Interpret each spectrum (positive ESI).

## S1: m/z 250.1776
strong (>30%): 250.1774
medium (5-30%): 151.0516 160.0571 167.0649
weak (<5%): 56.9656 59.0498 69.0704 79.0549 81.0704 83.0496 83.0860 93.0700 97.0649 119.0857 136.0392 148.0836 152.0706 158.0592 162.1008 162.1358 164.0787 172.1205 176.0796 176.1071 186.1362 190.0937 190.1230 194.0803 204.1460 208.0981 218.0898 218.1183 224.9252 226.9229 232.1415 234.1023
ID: Composition C13H25NNaO2+; not identified further. This ion alone may not settle the call. RT = 8.0 min

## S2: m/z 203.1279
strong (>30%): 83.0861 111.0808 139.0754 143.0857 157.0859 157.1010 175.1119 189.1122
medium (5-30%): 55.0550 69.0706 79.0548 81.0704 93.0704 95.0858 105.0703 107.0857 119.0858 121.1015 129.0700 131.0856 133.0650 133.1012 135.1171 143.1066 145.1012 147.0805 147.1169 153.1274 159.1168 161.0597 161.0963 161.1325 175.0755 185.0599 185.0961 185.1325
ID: Ion formula probably C10H19O4+. The call may need more than this one scan. (p = 0.81). RT = 8.1 min.
Candidates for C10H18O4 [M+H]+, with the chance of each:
- 8-ethoxy-8-oxooctanoic acid, CCOC(=O)CCCCCCC(=O)O (0.13)
- Dimethyl suberate, COC(=O)CCCCCCC(=O)OC (0.10)
- Sebacic acid, O=C(O)CCCCCCCCC(=O)O (0.07)
- COC(=O)CCCCCCCC(=O)O (0.06)
- other (0.64)
Peak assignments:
- 189.1122 C9H17O4+
- 157.0859 C8H13O3+
- 143.1066 C8H15O2+
- 139.0754 C8H11O2+
- 133.0650 C9H9O+
- 131.0856 C10H11+
- 121.1015 C9H13+
- 119.0858 C9H11+
- 111.0808 C7H11O+
- 107.0857 C8H11+
- 105.0703 C8H9+
- 95.0858 C7H11+
- 93.0704 C7H9+
- 83.0861 C6H11+
- 81.0704 C6H9+
- 79.0548 C6H7+
- 69.0706 C5H9+
- 55.0550 C4H7+

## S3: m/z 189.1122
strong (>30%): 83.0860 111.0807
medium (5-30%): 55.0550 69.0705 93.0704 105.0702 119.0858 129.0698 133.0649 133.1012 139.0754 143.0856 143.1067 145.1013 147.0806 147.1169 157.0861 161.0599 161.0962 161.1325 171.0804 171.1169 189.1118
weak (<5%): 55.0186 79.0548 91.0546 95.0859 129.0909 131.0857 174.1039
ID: [M+H]+ of C9H16O4; a weak lead is Azelaic acid, O=C(O)CCCCCCCC(=O)O or something close to it. (p = 0.54). RT = 8.1 min.
Candidates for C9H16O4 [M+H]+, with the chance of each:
- Suberic acid monomethyl ester, COC(=O)CCCCCCC(=O)O (0.08)
- Azelaic acid, O=C(O)CCCCCCCC(=O)O (0.04)
- other (0.88)
Peak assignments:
- 189.1118 C9H17O4+ (precursor)
- 157.0861 C8H13O3+
- 143.1067 C8H15O2+
- 139.0754 C8H11O2+
- 129.0909 C7H13O2+
- 111.0807 C7H11O+
- 105.0702 C8H9+
- 95.0859 C7H11+
- 93.0704 C7H9+
- 83.0860 C6H11+
- 69.0705 C5H9+
- 55.0550 C4H7+

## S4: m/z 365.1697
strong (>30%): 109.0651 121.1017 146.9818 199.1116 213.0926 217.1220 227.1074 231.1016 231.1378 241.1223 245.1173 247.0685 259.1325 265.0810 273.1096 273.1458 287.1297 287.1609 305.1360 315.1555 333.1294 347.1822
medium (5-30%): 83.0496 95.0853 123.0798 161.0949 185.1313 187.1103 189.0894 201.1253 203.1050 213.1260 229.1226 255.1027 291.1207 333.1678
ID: Composition C14H31NaO7P+; not identified further. This ion alone may not settle the call. RT = 8.1 min

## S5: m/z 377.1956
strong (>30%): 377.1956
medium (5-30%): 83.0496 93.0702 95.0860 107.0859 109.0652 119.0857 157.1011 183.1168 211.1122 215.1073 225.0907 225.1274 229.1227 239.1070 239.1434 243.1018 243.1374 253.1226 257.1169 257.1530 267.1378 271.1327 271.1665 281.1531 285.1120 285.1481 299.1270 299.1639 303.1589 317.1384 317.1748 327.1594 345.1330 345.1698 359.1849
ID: Ion C21H29O6+, likely [M+H]+ of C21H28O6; structure open. (p = 0.88). RT = 8.1 min.
Peak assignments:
- 377.1956 C21H29O6+ (precursor)
- 345.1698 C20H25O5+
- 327.1594 C20H23O4+
- 317.1748 C19H25O4+
- 317.1384 C18H21O5+
- 271.1327 C17H19O3+
- 267.1378 C18H19O2+
- 243.1018 C15H15O3+
- 239.1434 C17H19O+
- 229.1227 C15H17O2+
- 225.1274 C16H17O+
- 215.1073 C14H15O2+
- 211.1122 C15H15O+
- 183.1168 C14H15+
- 157.1011 C12H13+
- 119.0857 C9H11+
- 109.0652 C7H9O+
- 107.0859 C8H11+
- 95.0860 C7H11+
- 93.0702 C7H9+
- 83.0496 C5H7O+

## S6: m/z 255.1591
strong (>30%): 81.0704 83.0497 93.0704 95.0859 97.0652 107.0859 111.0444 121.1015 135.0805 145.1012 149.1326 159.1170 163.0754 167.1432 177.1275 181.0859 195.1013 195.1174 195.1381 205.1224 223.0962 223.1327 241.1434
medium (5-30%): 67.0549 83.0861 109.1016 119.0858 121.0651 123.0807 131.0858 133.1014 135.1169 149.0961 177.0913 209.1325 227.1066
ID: Ion C14H23O4+, likely [M+H]+ of C14H22O4; structure open. (p = 0.78). RT = 8.2 min.
Peak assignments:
- 241.1434 C13H21O4+
- 223.1327 C13H19O3+
- 205.1224 C13H17O2+
- 195.1381 C12H19O2+
- 195.1013 C11H15O3+
- 181.0859 C10H13O3+
- 177.1275 C12H17O+
- 177.0913 C11H13O2+
- 167.1432 C11H19O+
- 159.1170 C12H15+
- 149.1326 C11H17+
- 149.0961 C10H13O+
- 145.1012 C11H13+
- 135.1169 C10H15+
- 135.0805 C9H11O+
- 133.1014 C10H13+
- 131.0858 C10H11+
- 123.0807 C8H11O+
- 121.1015 C9H13+
- 121.0651 C8H9O+
- 119.0858 C9H11+
- 111.0444 C6H7O2+
- 109.1016 C8H13+
- 107.0859 C8H11+
- 97.0652 C6H9O+
- 95.0859 C7H11+
- 93.0704 C7H9+
- 83.0861 C6H11+
- 83.0497 C5H7O+
- 81.0704 C6H9+
- 67.0549 C5H7+

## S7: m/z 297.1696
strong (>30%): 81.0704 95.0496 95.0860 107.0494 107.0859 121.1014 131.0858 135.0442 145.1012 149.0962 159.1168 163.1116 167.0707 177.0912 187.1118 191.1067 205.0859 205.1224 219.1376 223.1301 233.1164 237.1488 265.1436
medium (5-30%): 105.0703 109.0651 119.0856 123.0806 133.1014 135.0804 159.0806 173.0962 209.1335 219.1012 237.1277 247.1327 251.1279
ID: Ion C16H25O5+, likely [M+H]+ of C16H24O5; structure open. (p = 0.82). RT = 8.2 min.
Peak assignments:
- 265.1436 C15H21O4+
- 251.1279 C14H19O4+
- 247.1327 C15H19O3+
- 237.1488 C14H21O3+
- 219.1012 C13H15O3+
- 205.1224 C13H17O2+
- 191.1067 C12H15O2+
- 187.1118 C13H15O+
- 177.0912 C11H13O2+
- 167.0707 C9H11O3+
- 163.1116 C11H15O+
- 159.1168 C12H15+
- 159.0806 C11H11O+
- 149.0962 C10H13O+
- 145.1012 C11H13+
- 135.0804 C9H11O+
- 135.0442 C8H7O2+
- 133.1014 C10H13+
- 131.0858 C10H11+
- 123.0806 C8H11O+
- 121.1014 C9H13+
- 119.0856 C9H11+
- 109.0651 C7H9O+
- 107.0859 C8H11+
- 107.0494 C7H7O+
- 105.0703 C8H9+
- 95.0860 C7H11+
- 95.0496 C6H7O+
- 81.0704 C6H9+

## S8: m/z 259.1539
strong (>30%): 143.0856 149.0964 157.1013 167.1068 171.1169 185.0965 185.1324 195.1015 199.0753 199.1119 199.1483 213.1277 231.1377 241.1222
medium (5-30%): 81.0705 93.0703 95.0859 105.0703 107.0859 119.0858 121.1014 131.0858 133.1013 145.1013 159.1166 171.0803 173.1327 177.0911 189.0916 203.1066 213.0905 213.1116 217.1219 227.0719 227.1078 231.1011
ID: Ion C13H23O5+, likely [M+H]+ of C13H22O5; structure open. This scan alone may not settle the call. (p = 0.89). RT = 8.1 min.
Candidates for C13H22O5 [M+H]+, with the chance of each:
- dimethyl 4-oxoundecanedioate, COC(=O)CCCCCCC(=O)CCC(=O)OC (0.11)
- other (0.89)
Peak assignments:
- 195.1015 C11H15O3+
- 189.0916 C12H13O2+
- 177.0911 C11H13O2+
- 171.0803 C12H11O+
- 167.1068 C10H15O2+
- 159.1166 C12H15+
- 157.1013 C12H13+
- 149.0964 C10H13O+
- 145.1013 C11H13+
- 143.0856 C11H11+
- 133.1013 C10H13+
- 131.0858 C10H11+
- 121.1014 C9H13+
- 119.0858 C9H11+
- 107.0859 C8H11+
- 105.0703 C8H9+
- 95.0859 C7H11+
- 93.0703 C7H9+
- 81.0705 C6H9+

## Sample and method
Source given for the study: dissolved organic matter
Mass spectrometer: Q Exactive Plus
Study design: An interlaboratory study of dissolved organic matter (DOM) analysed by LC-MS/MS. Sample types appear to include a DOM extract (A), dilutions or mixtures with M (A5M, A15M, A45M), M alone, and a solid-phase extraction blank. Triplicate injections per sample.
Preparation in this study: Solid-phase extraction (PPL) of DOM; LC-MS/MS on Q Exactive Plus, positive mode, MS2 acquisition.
Material: dissolved organic matter, PPL extract
Data set: NIOZ data for DOM interlaboratory study
MassIVE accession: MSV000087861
